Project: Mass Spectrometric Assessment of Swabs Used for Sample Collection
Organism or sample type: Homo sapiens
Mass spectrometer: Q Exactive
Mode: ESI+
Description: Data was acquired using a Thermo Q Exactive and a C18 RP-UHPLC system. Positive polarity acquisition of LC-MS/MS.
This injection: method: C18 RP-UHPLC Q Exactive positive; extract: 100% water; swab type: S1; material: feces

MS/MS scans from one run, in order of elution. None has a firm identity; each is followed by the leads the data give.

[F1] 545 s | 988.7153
199.1695 100 C12H23O2+
227.2010 97 C14H27O2+
171.1383 10 C10H19O2+
255.2322 8 C16H31O2+
228.2045 6
89.0599 6 C4H9O2+
200.1731 5
Assignment: Likely formula C50H98O17 ([M+NH4]+, ion C50H102NO17+). Confidence 0.75.
Possible structures for C50H98O17 [M+NH4]+ (probability): CCCCCCCCCCCC(=O)OCCOCCOCCOCCOCCOCCOCCOCCOCCOCCOCCOCCOCCOCCOC(=O)CCCCCCCCC (in silico), p=0.16 | something else, p=0.84

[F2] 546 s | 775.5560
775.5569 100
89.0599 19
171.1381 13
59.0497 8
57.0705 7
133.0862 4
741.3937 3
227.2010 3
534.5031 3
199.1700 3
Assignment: Fragments with one fitting formula: 171.1381 C10H19O2+, 89.0599 C4H9O2+, 59.0497 C3H7O+, 57.0705 C4H9+. Commonly read as 89.0599 (polyethylene glycol unit), though other structures fit. No confident formula. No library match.

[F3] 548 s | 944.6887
199.1695 100 C12H23O2+
227.2010 96 C14H27O2+
171.1382 63 C10H19O2+
255.2321 50 C16H31O2+
200.1732 7
228.2042 7
89.0599 7 C4H9O2+
57.0704 5 C4H9+
Assignment: Likely formula C48H94O16 ([M+NH4]+, ion C48H98NO16+). Likely class: Glycerolipids. Confidence 0.88.
Possible structures for C48H94O16 [M+NH4]+ (probability): CCCCCCCCCCCCCC(=O)OCCOCCOCCOCCOCCOCCOCCOCCOCCOCCOCCOCCOCCOC(=O)CCCCCCC (in silico), p=0.11 | CCCCCCCCCCCC(=O)OCCOCCOCCOCCOCCOCCOCCOCCOCCOCCOCCOCCOCCOC(=O)CCCCCCCCC (in silico), p=0.10 | something else, p=0.79

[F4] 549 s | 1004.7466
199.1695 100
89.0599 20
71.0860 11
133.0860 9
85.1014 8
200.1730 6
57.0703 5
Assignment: Fragments with one fitting formula: 89.0599 C4H9O2+, 85.1014 C6H13+, 71.0860 C5H11+. Commonly read as 89.0599 (polyethylene glycol unit), though other structures fit. No confident formula. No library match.

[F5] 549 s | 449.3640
98.9844 100
183.1745 39 C12H23O+
95.0857 16 C7H11+
109.1012 15 C8H13+
83.0856 14 C6H11+
127.0395 12 C6H7O3+
57.0703 11 C4H9+
71.0859 11 C5H11+
123.1163 11 C9H15+
69.0703 10 C5H9+
Assignment: Best ion formula, uncertain: C28H49O4+. A better scan would help confirm this. Confidence 0.69.
Possible structures for C28H48O4 [M+H]+ (probability): 4-hydroxy-6-(2-oxotricosyl)pyran-2-one, CCCCCCCCCCCCCCCCCCCCCC(=O)Cc1cc(O)cc(=O)o1, p=0.31 | CC(=O)C1(O)C(C)=C(C)C(=O)C12CCC(CCCC(C)CCCC(C)CCCC(C)C)O2, p=0.06 | something else, p=0.63

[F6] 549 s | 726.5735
199.1695 100 C12H23O2+
171.1382 14 C10H19O2+
89.0598 12
71.0859 7 C5H11+
85.1014 7 C6H13+
57.0704 7 C4H9+
200.1728 6
Assignment: [M+NH4]+ of C38H76O11; a weak lead is CCCCCCCCCCOCCOCCOCCOCCOCCOCCOCCOCCOCCOC(=O)CCCCCCCCC or something close to it. Confidence 0.64.
Possible structures for C38H76O11 [M+NH4]+ (probability): CCCCCCCCCCOCCOCCOCCOCCOCCOCCOCCOCCOCCOC(=O)CCCCCCCCC, p=0.64 | something else, p=0.36

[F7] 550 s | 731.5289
731.5289 100 precursor
171.1381 28 C10H19O2+
89.0598 16
57.0703 11 C4H9+
227.2010 11 C14H27O2+
133.0861 4
71.0857 3 C5H11+
83.0858 3 C6H11+
59.0497 2 C3H7O+
199.1693 2 C12H23O2+
Assignment: Best ion formula, uncertain: C38H76NaO11+. This ion alone may not settle the call. Confidence 0.55.

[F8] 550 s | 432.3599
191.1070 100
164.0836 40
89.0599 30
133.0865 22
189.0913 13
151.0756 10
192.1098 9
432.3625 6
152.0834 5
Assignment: Fragments with one fitting formula: 151.0756 C9H11O2+, 89.0599 C4H9O2+. Commonly read as 89.0599 (polyethylene glycol unit), though other structures fit. No confident formula. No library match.

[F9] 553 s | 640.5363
89.0598 100
133.0862 46
199.1694 42 C12H23O2+
71.0859 26 C5H11+
177.1124 22
57.0704 22 C4H9+
200.1729 19
85.1014 16 C6H13+
227.2014 12 C14H27O2+
97.1017 10 C7H13+
Assignment: [M+NH4]+ of C34H70O9; a weak lead is CCCCCCCCCCCCCCCCCCOCCOCCOCCOCCOCCOCCOCCOCCO or something close to it. Likely class: Organooxygen compounds. Confidence 0.60.
Possible structures for C34H70O9 [M+NH4]+ (probability): CCCCCCCCCCCCCCCCCCOCCOCCOCCOCCOCCOCCOCCOCCO, p=0.60 | something else, p=0.40

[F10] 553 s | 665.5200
199.1698 100 C12H23O2+
171.1384 58 C10H19O2+
89.0598 22
87.0443 11 C4H7O2+
57.0704 8 C4H9+
227.2020 7
635.2588 6
490.3091 6
200.1749 6
452.1287 6
Assignment: Best ion formula, uncertain: C36H73O10+. A better scan would help confirm this. Confidence 0.71.
Possible structures for C36H72O10 [M+H]+ (probability): CCCCCCCCCCCCCCCCCCCC(=O)OCCOCCOCCOCCOCCOCCOCCOCCO (in silico), p=0.10 | something else, p=0.90

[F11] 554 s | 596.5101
89.0599 100
133.0860 42
57.0704 31 C4H9+
71.0858 27 C5H11+
177.1124 9
85.1014 8 C6H13+
227.2010 7 C14H27O2+
83.0857 5 C6H11+
251.0543 4
381.1660 4
Assignment: Likely formula C32H66O8 ([M+NH4]+, ion C32H70NO8+). Likely class: Organooxygen compounds. Confidence 0.84.
Possible structures for C32H66O8 [M+NH4]+ (probability): CCCCCCCCCCCCCCCCCCOCCOCCOCCOCCOCCOCCOCCO, p=0.49 | something else, p=0.51

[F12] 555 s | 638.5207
199.1695 100 C12H23O2+
200.1729 17
171.1382 13 C10H19O2+
89.0598 8
71.0859 7 C5H11+
85.1014 6 C6H13+
57.0704 6 C4H9+
Assignment: Best ion formula, uncertain: C34H72NO9+. Confidence 0.51.
Possible structures for C34H68O9 [M+NH4]+ (probability): CCCCCCCCCCOCCOCCOCCOCCOCCOCCOCCOC(=O)CCCCCCCCC, p=0.41 | something else, p=0.59

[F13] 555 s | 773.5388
773.5393 100 precursor
59.0497 98 C3H7O+
117.0912 29 C6H13O2+
227.2012 16 C14H27O2+
89.0600 14 C4H9O2+
175.1330 7 C9H19O3+
87.0443 6 C4H7O2+
57.0340 5 C3H5O+
71.0860 5 C5H11+
115.0753 4 C6H11O2+
Assignment: [M+Na]+ of C40H78O12; a weak lead is CCCCCCCCCCCC(=O)OCCOCCOCCOCCOCCOCCOCCOCCOCCOC(=O)CCCCCCCCC or something close to it. Likely class: Glycerolipids. This ion alone may not settle the call. Confidence 0.52.

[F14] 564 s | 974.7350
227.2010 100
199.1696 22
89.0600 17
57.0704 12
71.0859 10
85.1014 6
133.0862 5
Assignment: Fragments with one fitting formula: 89.0600 C4H9O2+, 85.1014 C6H13+, 71.0859 C5H11+, 57.0704 C4H9+. Commonly read as 89.0600 (polyethylene glycol unit), though other structures fit. No confident formula. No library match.

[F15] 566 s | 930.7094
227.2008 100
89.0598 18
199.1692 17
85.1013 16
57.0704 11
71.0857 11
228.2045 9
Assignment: Fragments with one fitting formula: 89.0598 C4H9O2+, 85.1013 C6H13+, 71.0857 C5H11+, 57.0704 C4H9+. Commonly read as 89.0598 (polyethylene glycol unit), though other structures fit. No confident formula. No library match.

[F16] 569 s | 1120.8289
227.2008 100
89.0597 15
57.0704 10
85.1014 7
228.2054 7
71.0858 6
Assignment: Fragments with one fitting formula: 89.0597 C4H9O2+, 85.1014 C6H13+, 71.0858 C5H11+, 57.0704 C4H9+. Commonly read as 89.0597 (polyethylene glycol unit), though other structures fit. No confident formula. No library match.
